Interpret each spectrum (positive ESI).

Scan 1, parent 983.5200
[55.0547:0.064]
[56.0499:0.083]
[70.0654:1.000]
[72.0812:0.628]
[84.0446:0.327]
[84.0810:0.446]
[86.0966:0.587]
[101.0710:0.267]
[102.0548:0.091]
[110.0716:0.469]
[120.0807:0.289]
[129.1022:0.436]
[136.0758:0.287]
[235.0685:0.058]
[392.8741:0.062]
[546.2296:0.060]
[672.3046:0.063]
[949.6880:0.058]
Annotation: By mass alone: 136.0758 C8H10NO+, 129.1022 C6H13N2O+, 120.0807 C8H10N+, 110.0716 C5H8N3+, 102.0548 C4H8NO2+, 101.0710 C4H9N2O+, 86.0966 C5H12N+, 84.0810 C5H10N+, 84.0446 C4H6NO+, 72.0812 C4H10N+, 70.0654 C4H8N+, 56.0499 C3H6N+, 55.0547 C4H7+. Retention 238 s.

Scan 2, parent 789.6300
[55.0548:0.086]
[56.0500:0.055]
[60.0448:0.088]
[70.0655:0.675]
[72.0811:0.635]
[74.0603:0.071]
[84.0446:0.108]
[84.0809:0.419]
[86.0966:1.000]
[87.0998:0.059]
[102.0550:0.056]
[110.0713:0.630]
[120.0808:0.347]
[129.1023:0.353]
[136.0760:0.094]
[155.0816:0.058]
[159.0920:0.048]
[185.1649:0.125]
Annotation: By mass alone: 155.0816 C7H11N2O2+, 136.0760 C8H10NO+, 129.1023 C6H13N2O+, 120.0808 C8H10N+, 110.0713 C5H8N3+, 102.0550 C4H8NO2+, 86.0966 C5H12N+, 84.0809 C5H10N+, 84.0446 C4H6NO+, 74.0603 C3H8NO+, 72.0811 C4H10N+, 70.0655 C4H8N+, 60.0448 C2H6NO+, 56.0500 C3H6N+, 55.0548 C4H7+. Retention 267 s.

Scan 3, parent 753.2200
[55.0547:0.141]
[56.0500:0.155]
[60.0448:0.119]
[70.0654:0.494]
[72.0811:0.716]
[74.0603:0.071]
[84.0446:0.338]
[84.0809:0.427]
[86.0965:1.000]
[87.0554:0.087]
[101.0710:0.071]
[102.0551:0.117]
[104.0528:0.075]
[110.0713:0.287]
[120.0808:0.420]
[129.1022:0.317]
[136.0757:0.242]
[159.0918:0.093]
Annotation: By mass alone: 159.0918 C10H11N2+, 136.0757 C8H10NO+, 129.1022 C6H13N2O+, 120.0808 C8H10N+, 110.0713 C5H8N3+, 102.0551 C4H8NO2+, 101.0710 C4H9N2O+, 87.0554 C3H7N2O+, 86.0965 C5H12N+, 84.0809 C5H10N+, 84.0446 C4H6NO+, 74.0603 C3H8NO+, 72.0811 C4H10N+, 70.0654 C4H8N+, 60.0448 C2H6NO+, 56.0500 C3H6N+, 55.0547 C4H7+. Retention 279 s.

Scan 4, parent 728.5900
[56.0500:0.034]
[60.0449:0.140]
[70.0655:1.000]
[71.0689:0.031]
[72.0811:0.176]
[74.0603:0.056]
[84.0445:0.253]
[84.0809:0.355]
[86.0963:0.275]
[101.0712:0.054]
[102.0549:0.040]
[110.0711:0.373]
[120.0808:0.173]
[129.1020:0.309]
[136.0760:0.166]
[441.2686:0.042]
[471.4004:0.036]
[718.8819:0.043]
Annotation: By mass alone: 136.0760 C8H10NO+, 129.1020 C6H13N2O+, 120.0808 C8H10N+, 110.0711 C5H8N3+, 101.0712 C4H9N2O+, 86.0963 C5H12N+, 84.0809 C5H10N+, 84.0445 C4H6NO+, 74.0603 C3H8NO+, 72.0811 C4H10N+, 70.0655 C4H8N+, 60.0449 C2H6NO+. Tentative formulas, best first: C39H78N5O7+ (89% of fragment height). Retention 204 s.

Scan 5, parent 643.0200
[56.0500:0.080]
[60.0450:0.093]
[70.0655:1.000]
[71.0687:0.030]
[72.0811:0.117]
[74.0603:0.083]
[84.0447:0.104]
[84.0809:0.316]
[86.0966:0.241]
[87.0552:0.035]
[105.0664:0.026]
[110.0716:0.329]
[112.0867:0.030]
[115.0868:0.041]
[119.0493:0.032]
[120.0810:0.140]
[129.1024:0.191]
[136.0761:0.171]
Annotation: By mass alone: 136.0761 C8H10NO+, 129.1024 C6H13N2O+, 120.0810 C8H10N+, 110.0716 C5H8N3+, 86.0966 C5H12N+, 84.0809 C5H10N+, 84.0447 C4H6NO+, 74.0603 C3H8NO+, 72.0811 C4H10N+, 70.0655 C4H8N+, 60.0450 C2H6NO+, 56.0500 C3H6N+. Retention 198 s.

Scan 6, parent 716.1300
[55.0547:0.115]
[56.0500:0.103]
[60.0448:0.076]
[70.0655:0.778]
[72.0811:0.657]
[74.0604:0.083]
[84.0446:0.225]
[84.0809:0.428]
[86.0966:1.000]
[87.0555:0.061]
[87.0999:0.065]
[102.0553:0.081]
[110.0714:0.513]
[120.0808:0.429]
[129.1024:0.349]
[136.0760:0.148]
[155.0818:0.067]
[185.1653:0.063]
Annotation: By mass alone: 155.0818 C7H11N2O2+, 136.0760 C8H10NO+, 129.1024 C6H13N2O+, 120.0808 C8H10N+, 110.0714 C5H8N3+, 102.0553 C4H8NO2+, 87.0555 C3H7N2O+, 86.0966 C5H12N+, 84.0809 C5H10N+, 84.0446 C4H6NO+, 74.0604 C3H8NO+, 72.0811 C4H10N+, 70.0655 C4H8N+, 60.0448 C2H6NO+, 56.0500 C3H6N+, 55.0547 C4H7+. Retention 268 s.

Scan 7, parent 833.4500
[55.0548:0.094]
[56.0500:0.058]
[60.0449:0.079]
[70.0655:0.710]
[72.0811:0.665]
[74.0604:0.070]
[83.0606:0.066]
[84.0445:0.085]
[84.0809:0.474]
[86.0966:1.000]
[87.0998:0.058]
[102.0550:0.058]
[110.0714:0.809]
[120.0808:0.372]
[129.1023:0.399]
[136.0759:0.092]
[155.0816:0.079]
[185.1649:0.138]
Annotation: By mass alone: 155.0816 C7H11N2O2+, 136.0759 C8H10NO+, 129.1023 C6H13N2O+, 120.0808 C8H10N+, 110.0714 C5H8N3+, 102.0550 C4H8NO2+, 86.0966 C5H12N+, 84.0809 C5H10N+, 84.0445 C4H6NO+, 83.0606 C4H7N2+, 74.0604 C3H8NO+, 72.0811 C4H10N+, 70.0655 C4H8N+, 60.0449 C2H6NO+, 56.0500 C3H6N+, 55.0548 C4H7+. Retention 266 s.

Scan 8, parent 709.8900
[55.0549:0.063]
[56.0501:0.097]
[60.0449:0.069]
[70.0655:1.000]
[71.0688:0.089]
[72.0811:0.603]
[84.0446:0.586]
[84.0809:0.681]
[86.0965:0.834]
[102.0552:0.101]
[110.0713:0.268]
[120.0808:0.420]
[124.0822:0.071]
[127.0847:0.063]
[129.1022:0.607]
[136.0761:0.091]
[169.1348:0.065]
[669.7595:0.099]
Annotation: By mass alone: 136.0761 C8H10NO+, 129.1022 C6H13N2O+, 120.0808 C8H10N+, 110.0713 C5H8N3+, 102.0552 C4H8NO2+, 86.0965 C5H12N+, 84.0809 C5H10N+, 84.0446 C4H6NO+, 72.0811 C4H10N+, 70.0655 C4H8N+, 60.0449 C2H6NO+, 56.0501 C3H6N+, 55.0549 C4H7+. Retention 229 s.

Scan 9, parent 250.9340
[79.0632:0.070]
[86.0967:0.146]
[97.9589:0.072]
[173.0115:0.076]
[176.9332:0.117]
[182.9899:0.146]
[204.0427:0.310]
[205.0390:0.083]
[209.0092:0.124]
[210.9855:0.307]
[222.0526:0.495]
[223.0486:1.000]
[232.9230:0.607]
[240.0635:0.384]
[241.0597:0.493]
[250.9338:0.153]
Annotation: Precursor loses H2O to 232.9230, C2H2O3 to 176.9332. Retention 13 s.

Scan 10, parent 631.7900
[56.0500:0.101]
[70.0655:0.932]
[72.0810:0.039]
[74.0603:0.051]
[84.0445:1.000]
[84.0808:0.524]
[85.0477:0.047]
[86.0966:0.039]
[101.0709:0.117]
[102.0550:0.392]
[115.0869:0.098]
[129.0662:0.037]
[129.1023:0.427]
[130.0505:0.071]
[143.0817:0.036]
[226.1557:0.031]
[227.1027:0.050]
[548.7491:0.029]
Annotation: By mass alone: 130.0505 C5H8NO3+, 129.1023 C6H13N2O+, 115.0869 C5H11N2O+, 102.0550 C4H8NO2+, 101.0709 C4H9N2O+, 84.0808 C5H10N+, 84.0445 C4H6NO+, 74.0603 C3H8NO+, 70.0655 C4H8N+, 56.0500 C3H6N+. Retention 180 s.

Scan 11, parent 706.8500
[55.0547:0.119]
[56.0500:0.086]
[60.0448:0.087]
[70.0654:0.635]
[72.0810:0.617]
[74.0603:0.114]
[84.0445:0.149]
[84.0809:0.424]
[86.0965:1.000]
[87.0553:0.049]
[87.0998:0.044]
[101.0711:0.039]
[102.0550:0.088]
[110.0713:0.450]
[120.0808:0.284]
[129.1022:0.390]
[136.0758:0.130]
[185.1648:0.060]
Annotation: By mass alone: 136.0758 C8H10NO+, 129.1022 C6H13N2O+, 120.0808 C8H10N+, 110.0713 C5H8N3+, 102.0550 C4H8NO2+, 86.0965 C5H12N+, 84.0809 C5H10N+, 84.0445 C4H6NO+, 74.0603 C3H8NO+, 72.0810 C4H10N+, 70.0654 C4H8N+, 60.0448 C2H6NO+, 56.0500 C3H6N+, 55.0547 C4H7+. Retention 271 s.

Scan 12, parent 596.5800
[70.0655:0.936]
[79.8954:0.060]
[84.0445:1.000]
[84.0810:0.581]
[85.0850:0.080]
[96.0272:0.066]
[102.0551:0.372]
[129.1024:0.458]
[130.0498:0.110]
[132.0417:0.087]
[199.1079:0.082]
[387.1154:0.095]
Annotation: By mass alone: 130.0498 C5H8NO3+, 129.1024 C6H13N2O+, 102.0551 C4H8NO2+, 84.0810 C5H10N+, 84.0445 C4H6NO+, 70.0655 C4H8N+. Retention 182 s.

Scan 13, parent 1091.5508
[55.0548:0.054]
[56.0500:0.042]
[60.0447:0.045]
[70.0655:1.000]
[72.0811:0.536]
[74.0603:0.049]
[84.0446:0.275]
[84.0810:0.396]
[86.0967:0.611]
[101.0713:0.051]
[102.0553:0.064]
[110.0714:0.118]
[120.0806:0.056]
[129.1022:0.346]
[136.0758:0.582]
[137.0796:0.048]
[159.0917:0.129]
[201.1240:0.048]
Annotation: By mass alone: 159.0917 C10H11N2+, 136.0758 C8H10NO+, 129.1022 C6H13N2O+, 120.0806 C8H10N+, 110.0714 C5H8N3+, 102.0553 C4H8NO2+, 101.0713 C4H9N2O+, 86.0967 C5H12N+, 84.0810 C5H10N+, 84.0446 C4H6NO+, 72.0811 C4H10N+, 70.0655 C4H8N+, 55.0548 C4H7+. Retention 248 s.

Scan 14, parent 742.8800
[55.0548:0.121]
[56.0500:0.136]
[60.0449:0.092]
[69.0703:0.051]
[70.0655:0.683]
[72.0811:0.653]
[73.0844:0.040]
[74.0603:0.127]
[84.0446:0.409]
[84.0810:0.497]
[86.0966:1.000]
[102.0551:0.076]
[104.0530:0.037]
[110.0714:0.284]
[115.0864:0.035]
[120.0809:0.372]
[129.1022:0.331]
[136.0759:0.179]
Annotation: By mass alone: 136.0759 C8H10NO+, 129.1022 C6H13N2O+, 120.0809 C8H10N+, 110.0714 C5H8N3+, 102.0551 C4H8NO2+, 86.0966 C5H12N+, 84.0810 C5H10N+, 84.0446 C4H6NO+, 74.0603 C3H8NO+, 72.0811 C4H10N+, 70.0655 C4H8N+, 69.0703 C5H9+, 60.0449 C2H6NO+, 56.0500 C3H6N+, 55.0548 C4H7+. Retention 262 s.

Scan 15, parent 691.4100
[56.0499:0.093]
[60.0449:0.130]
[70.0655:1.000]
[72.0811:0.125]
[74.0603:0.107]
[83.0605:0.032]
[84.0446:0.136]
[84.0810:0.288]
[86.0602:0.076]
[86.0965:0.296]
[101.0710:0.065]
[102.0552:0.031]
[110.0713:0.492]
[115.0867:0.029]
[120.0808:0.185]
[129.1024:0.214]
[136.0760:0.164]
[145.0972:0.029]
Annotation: By mass alone: 136.0760 C8H10NO+, 129.1024 C6H13N2O+, 120.0808 C8H10N+, 110.0713 C5H8N3+, 101.0710 C4H9N2O+, 86.0965 C5H12N+, 86.0602 C4H8NO+, 84.0810 C5H10N+, 84.0446 C4H6NO+, 74.0603 C3H8NO+, 72.0811 C4H10N+, 70.0655 C4H8N+, 60.0449 C2H6NO+, 56.0499 C3H6N+. Retention 200 s.

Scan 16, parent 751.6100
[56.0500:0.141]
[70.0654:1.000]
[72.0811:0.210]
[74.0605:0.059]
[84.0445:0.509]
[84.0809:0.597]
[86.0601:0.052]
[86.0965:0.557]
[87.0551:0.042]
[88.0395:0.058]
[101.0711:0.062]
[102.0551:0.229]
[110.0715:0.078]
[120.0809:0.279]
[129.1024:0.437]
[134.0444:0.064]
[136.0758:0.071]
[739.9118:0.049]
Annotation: By mass alone: 136.0758 C8H10NO+, 129.1024 C6H13N2O+, 120.0809 C8H10N+, 110.0715 C5H8N3+, 102.0551 C4H8NO2+, 101.0711 C4H9N2O+, 88.0395 C3H6NO2+, 86.0965 C5H12N+, 86.0601 C4H8NO+, 84.0809 C5H10N+, 84.0445 C4H6NO+, 74.0605 C3H8NO+, 72.0811 C4H10N+, 70.0654 C4H8N+, 56.0500 C3H6N+. Retention 219 s.

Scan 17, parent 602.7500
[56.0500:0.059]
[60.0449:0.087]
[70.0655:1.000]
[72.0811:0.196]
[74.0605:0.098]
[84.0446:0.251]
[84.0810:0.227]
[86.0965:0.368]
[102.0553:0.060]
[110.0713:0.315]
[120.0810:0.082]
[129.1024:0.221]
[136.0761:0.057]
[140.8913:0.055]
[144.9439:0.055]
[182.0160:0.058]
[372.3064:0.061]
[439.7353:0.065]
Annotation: By mass alone: 136.0761 C8H10NO+, 129.1024 C6H13N2O+, 120.0810 C8H10N+, 110.0713 C5H8N3+, 102.0553 C4H8NO2+, 86.0965 C5H12N+, 84.0810 C5H10N+, 84.0446 C4H6NO+, 74.0605 C3H8NO+, 72.0811 C4H10N+, 70.0655 C4H8N+, 60.0449 C2H6NO+, 56.0500 C3H6N+. Retention 202 s.

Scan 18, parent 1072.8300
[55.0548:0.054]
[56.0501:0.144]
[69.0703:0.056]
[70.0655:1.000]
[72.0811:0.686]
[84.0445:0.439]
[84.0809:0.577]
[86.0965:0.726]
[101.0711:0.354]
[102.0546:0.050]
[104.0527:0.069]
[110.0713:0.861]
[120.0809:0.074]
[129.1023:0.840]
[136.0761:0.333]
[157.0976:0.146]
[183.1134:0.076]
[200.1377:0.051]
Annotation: By mass alone: 157.0976 C7H13N2O2+, 136.0761 C8H10NO+, 129.1023 C6H13N2O+, 120.0809 C8H10N+, 110.0713 C5H8N3+, 102.0546 C4H8NO2+, 101.0711 C4H9N2O+, 86.0965 C5H12N+, 84.0809 C5H10N+, 84.0445 C4H6NO+, 72.0811 C4H10N+, 70.0655 C4H8N+, 69.0703 C5H9+, 56.0501 C3H6N+, 55.0548 C4H7+. Retention 234 s.

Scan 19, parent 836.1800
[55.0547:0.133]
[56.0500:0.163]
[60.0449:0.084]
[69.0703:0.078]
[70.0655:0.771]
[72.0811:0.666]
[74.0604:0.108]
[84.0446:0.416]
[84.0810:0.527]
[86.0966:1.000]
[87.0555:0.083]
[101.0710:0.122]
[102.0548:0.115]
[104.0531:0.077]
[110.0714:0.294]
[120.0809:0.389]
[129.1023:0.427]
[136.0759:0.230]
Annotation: By mass alone: 136.0759 C8H10NO+, 129.1023 C6H13N2O+, 120.0809 C8H10N+, 110.0714 C5H8N3+, 102.0548 C4H8NO2+, 101.0710 C4H9N2O+, 87.0555 C3H7N2O+, 86.0966 C5H12N+, 84.0810 C5H10N+, 84.0446 C4H6NO+, 74.0604 C3H8NO+, 72.0811 C4H10N+, 70.0655 C4H8N+, 69.0703 C5H9+, 60.0449 C2H6NO+, 56.0500 C3H6N+, 55.0547 C4H7+. Retention 277 s.

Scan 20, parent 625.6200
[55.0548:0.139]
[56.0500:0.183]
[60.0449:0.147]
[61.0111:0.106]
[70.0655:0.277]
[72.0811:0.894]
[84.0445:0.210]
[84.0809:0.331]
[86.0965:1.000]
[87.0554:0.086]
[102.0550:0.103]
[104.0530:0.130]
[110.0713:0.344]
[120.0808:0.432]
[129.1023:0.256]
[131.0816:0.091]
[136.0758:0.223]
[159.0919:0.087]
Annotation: By mass alone: 159.0919 C10H11N2+, 136.0758 C8H10NO+, 131.0816 C5H11N2O2+, 129.1023 C6H13N2O+, 120.0808 C8H10N+, 110.0713 C5H8N3+, 102.0550 C4H8NO2+, 87.0554 C3H7N2O+, 86.0965 C5H12N+, 84.0809 C5H10N+, 84.0445 C4H6NO+, 72.0811 C4H10N+, 70.0655 C4H8N+, 60.0449 C2H6NO+, 56.0500 C3H6N+, 55.0548 C4H7+. Retention 281 s.

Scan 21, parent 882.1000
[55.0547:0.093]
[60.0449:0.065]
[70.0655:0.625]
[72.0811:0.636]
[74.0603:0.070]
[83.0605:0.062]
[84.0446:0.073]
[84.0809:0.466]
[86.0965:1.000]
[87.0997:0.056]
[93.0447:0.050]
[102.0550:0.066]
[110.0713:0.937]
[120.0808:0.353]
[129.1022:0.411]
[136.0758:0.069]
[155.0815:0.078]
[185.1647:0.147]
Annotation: By mass alone: 155.0815 C7H11N2O2+, 136.0758 C8H10NO+, 129.1022 C6H13N2O+, 120.0808 C8H10N+, 110.0713 C5H8N3+, 102.0550 C4H8NO2+, 86.0965 C5H12N+, 84.0809 C5H10N+, 84.0446 C4H6NO+, 83.0605 C4H7N2+, 74.0603 C3H8NO+, 72.0811 C4H10N+, 70.0655 C4H8N+, 60.0449 C2H6NO+, 55.0547 C4H7+. Retention 265 s.

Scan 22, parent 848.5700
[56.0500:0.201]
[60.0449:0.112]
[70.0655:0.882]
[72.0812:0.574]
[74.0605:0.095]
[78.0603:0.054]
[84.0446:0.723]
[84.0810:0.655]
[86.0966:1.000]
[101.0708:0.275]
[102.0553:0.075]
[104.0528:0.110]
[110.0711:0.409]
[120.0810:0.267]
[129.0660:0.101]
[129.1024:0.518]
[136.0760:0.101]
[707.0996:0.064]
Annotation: By mass alone: 136.0760 C8H10NO+, 129.1024 C6H13N2O+, 129.0660 C5H9N2O2+, 120.0810 C8H10N+, 110.0711 C5H8N3+, 102.0553 C4H8NO2+, 101.0708 C4H9N2O+, 86.0966 C5H12N+, 84.0810 C5H10N+, 84.0446 C4H6NO+, 74.0605 C3H8NO+, 72.0812 C4H10N+, 70.0655 C4H8N+, 60.0449 C2H6NO+, 56.0500 C3H6N+. Retention 226 s.

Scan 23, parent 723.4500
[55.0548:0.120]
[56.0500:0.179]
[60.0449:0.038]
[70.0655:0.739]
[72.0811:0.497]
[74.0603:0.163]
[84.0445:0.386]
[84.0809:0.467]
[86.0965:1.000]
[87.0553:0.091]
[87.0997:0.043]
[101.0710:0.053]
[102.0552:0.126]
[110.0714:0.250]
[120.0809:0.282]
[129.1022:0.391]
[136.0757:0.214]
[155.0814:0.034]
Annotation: By mass alone: 136.0757 C8H10NO+, 129.1022 C6H13N2O+, 120.0809 C8H10N+, 110.0714 C5H8N3+, 102.0552 C4H8NO2+, 101.0710 C4H9N2O+, 87.0553 C3H7N2O+, 86.0965 C5H12N+, 84.0809 C5H10N+, 84.0445 C4H6NO+, 74.0603 C3H8NO+, 72.0811 C4H10N+, 70.0655 C4H8N+, 56.0500 C3H6N+, 55.0548 C4H7+. Tentative formulas, best first: C32H63N6O12+ (96% of fragment height). Retention 267 s.

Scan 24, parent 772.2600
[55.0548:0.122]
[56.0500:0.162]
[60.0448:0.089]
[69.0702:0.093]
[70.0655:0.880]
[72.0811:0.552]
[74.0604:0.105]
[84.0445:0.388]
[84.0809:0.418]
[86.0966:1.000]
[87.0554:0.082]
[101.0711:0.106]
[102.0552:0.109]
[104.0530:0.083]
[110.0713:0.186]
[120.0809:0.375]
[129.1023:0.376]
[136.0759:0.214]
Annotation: By mass alone: 136.0759 C8H10NO+, 129.1023 C6H13N2O+, 120.0809 C8H10N+, 110.0713 C5H8N3+, 102.0552 C4H8NO2+, 101.0711 C4H9N2O+, 87.0554 C3H7N2O+, 86.0966 C5H12N+, 84.0809 C5H10N+, 84.0445 C4H6NO+, 74.0604 C3H8NO+, 72.0811 C4H10N+, 70.0655 C4H8N+, 69.0702 C5H9+, 60.0448 C2H6NO+, 56.0500 C3H6N+, 55.0548 C4H7+. Retention 275 s.

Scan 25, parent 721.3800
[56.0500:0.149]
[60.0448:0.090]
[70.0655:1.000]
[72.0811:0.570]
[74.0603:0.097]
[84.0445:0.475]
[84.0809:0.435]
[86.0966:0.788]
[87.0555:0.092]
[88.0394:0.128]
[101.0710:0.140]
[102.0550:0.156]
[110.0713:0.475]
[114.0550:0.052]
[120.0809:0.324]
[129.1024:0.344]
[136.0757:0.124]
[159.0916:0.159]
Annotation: By mass alone: 159.0916 C10H11N2+, 136.0757 C8H10NO+, 129.1024 C6H13N2O+, 120.0809 C8H10N+, 114.0550 C5H8NO2+, 110.0713 C5H8N3+, 102.0550 C4H8NO2+, 101.0710 C4H9N2O+, 88.0394 C3H6NO2+, 87.0555 C3H7N2O+, 86.0966 C5H12N+, 84.0809 C5H10N+, 84.0445 C4H6NO+, 74.0603 C3H8NO+, 72.0811 C4H10N+, 70.0655 C4H8N+, 60.0448 C2H6NO+, 56.0500 C3H6N+. Retention 239 s.

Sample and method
Species: Mus musculus
Instrument: Q Exactive
Preparation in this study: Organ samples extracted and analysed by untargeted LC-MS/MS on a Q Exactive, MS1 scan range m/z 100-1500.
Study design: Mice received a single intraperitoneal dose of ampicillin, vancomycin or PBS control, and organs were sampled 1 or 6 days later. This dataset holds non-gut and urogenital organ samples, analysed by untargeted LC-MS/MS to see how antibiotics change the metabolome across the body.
Sex: female
Material: brain
Data set: ABX 3D Mouse Plates 22-28
Keywords: 3DMouse
